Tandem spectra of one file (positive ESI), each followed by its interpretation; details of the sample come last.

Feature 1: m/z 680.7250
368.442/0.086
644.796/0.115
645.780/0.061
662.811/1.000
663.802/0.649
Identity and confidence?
Reads as inorganic or metal-containing ion. A better scan would help confirm this. Observed at 67.8 min.

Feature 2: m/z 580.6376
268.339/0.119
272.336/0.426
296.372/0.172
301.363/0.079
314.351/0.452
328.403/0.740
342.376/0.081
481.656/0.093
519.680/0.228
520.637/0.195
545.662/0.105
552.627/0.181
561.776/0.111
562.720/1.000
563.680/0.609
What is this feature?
Best ion formula, uncertain: C39H82NO+. A better scan would help confirm this. Observed at 67.8 min.

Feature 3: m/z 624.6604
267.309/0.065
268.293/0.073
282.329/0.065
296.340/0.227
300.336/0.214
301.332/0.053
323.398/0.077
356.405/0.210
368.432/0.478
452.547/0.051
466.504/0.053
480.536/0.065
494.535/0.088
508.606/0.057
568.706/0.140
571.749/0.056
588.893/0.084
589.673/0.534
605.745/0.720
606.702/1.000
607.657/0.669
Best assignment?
Reads as inorganic or metal-containing ion. Observed at 67.8 min.

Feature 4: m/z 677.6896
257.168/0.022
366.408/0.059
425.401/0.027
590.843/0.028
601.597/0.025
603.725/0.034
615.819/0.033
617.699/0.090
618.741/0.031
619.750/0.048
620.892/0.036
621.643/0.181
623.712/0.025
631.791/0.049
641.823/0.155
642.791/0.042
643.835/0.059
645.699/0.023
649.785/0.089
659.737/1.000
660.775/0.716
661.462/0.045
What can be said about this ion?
Reads as inorganic or metal-containing ion. Observed at 67.9 min.

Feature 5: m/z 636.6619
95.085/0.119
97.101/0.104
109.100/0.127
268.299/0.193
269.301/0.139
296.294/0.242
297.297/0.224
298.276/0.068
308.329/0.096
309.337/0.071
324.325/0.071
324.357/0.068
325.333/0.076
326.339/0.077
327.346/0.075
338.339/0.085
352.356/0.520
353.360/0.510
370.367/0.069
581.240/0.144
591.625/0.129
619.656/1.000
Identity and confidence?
Best ion formula, uncertain: C42H86NO2+. A better scan would help confirm this. Observed at 67.9 min.

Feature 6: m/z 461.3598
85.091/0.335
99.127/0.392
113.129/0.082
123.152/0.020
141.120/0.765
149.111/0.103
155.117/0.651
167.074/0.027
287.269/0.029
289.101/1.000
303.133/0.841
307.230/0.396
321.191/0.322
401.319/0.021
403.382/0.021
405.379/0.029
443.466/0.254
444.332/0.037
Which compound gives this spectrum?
Composition C29H49O4+; not identified further. A better scan would help confirm this. Much of the strong signal is not assigned to this ion. Observed at 68.0 min.

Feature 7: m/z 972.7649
353.243/0.136
355.269/0.129
381.263/0.066 [C22H37O5+]
383.231/0.214
399.182/0.106
415.183/0.057
437.356/0.160
438.338/0.071
439.380/0.373 [C30H49NO+•]
465.379/0.116 [C28H51NO4+•]
467.353/1.000 [C34H45N+•]
483.375/0.252
495.378/0.066
609.407/0.250
637.498/0.136
672.517/0.068
770.613/0.089 [C44H84NO9+]
796.701/0.173 [C48H94NO7+ loss of C7H12O5]
814.753/0.214
830.721/0.143 [C52H96NO6+ loss of C3H10O6]
858.782/0.059
938.782/0.112
What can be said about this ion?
Best ion formula, uncertain: C55H106NO12+. Observed at 68.0 min.

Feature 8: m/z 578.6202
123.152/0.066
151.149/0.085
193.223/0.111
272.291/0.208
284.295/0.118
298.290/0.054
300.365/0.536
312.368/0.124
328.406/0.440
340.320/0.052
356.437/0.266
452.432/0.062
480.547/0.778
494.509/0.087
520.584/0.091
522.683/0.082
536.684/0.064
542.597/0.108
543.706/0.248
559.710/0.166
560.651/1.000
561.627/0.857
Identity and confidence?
Best ion formula, uncertain: C39H80NO+. Observed at 68.1 min.

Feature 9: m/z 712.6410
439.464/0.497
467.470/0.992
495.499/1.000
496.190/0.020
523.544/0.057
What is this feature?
Composition C43H86NO6+; not identified further. A better scan would help confirm this. Observed at 68.2 min.

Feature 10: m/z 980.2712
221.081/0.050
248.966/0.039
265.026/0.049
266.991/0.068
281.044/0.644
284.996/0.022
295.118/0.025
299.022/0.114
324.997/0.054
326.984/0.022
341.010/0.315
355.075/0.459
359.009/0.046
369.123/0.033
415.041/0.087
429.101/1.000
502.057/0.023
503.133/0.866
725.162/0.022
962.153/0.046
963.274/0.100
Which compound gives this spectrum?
Reads as siloxane background ion. A better scan would help confirm this. Observed at 68.3 min.

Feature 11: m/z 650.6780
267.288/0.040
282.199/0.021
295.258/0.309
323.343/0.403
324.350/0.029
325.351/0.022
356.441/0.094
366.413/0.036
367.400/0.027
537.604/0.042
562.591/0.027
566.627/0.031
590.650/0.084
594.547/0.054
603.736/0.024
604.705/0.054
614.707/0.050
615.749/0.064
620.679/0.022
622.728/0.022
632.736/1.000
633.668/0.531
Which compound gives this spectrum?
Best ion formula, uncertain: C43H88NO2+. A better scan would help confirm this. Observed at 68.3 min.

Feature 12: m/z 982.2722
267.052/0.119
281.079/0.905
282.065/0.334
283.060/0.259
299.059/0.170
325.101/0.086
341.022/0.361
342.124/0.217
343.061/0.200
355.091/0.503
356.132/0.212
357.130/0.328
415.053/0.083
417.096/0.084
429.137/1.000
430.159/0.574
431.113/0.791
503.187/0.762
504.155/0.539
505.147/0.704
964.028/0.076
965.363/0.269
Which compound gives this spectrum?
Reads as siloxane background ion. A better scan would help confirm this. Observed at 68.4 min.

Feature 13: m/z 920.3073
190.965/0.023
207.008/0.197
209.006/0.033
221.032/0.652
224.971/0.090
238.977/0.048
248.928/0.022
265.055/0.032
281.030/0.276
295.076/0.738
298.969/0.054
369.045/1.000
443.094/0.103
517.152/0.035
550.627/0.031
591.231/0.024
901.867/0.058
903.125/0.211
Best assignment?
Reads as siloxane background ion. A better scan would help confirm this. Observed at 68.4 min.

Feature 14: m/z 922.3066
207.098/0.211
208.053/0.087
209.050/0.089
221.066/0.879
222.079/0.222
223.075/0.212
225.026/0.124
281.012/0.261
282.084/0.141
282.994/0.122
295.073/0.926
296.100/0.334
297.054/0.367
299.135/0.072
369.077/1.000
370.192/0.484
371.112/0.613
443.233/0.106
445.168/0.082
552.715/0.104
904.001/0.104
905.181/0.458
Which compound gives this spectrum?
Reads as siloxane background ion. A better scan would help confirm this. Observed at 68.4 min.

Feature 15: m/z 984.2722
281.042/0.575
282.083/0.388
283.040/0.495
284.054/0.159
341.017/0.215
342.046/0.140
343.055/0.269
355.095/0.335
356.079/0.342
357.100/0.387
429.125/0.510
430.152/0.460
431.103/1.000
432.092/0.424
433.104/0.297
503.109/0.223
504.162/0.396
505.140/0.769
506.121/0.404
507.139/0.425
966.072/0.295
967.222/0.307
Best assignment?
Reads as siloxane background ion. A better scan would help confirm this. Observed at 68.4 min.

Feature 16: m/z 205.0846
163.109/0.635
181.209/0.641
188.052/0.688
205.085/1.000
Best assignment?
Best ion formula, uncertain: C12H13O3+. Observed at 68.5 min.

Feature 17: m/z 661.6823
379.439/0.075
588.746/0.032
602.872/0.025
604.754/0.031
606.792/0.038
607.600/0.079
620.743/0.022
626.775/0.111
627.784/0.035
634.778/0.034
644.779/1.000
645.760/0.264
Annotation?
Reads as inorganic or metal-containing ion. Observed at 68.5 min.

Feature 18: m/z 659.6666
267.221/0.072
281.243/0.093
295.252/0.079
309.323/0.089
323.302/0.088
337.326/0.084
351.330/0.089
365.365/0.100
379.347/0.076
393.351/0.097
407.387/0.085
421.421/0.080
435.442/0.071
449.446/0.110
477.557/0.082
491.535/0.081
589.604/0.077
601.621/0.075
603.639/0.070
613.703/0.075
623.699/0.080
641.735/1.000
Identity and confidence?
Best ion formula, uncertain: C45H87O2+. Another ion of the same compound would help confirm this. Much of the strong signal is not assigned to this ion. Observed at 68.6 min.

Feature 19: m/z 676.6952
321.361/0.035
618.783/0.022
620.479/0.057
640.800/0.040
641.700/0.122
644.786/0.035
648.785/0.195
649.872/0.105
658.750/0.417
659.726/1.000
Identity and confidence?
Reads as inorganic or metal-containing ion. Observed at 68.9 min.

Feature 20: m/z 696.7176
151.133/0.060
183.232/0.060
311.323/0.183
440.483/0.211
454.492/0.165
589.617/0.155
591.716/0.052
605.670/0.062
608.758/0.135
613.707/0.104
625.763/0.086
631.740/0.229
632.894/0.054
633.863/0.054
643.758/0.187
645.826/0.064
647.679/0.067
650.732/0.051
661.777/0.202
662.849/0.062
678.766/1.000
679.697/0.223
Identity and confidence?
Reads as inorganic or metal-containing ion. Observed at 68.9 min.

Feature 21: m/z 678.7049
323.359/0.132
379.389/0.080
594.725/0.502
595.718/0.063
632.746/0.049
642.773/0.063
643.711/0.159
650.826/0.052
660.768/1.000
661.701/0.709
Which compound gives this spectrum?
Reads as inorganic or metal-containing ion. Observed at 69.0 min.

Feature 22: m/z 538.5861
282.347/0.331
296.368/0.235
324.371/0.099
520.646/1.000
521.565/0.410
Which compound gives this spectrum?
Reads as inorganic or metal-containing ion. A better scan would help confirm this. Observed at 69.0 min.

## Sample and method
Species: Homo sapiens
MS platform: LTQ Orbitrap Velos
Method: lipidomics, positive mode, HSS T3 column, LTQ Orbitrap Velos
Extract: MPLEx chloroform phase (lipids)
Treatment: icMERS-CoV infection
Material: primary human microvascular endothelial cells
Time: 36 h
Title: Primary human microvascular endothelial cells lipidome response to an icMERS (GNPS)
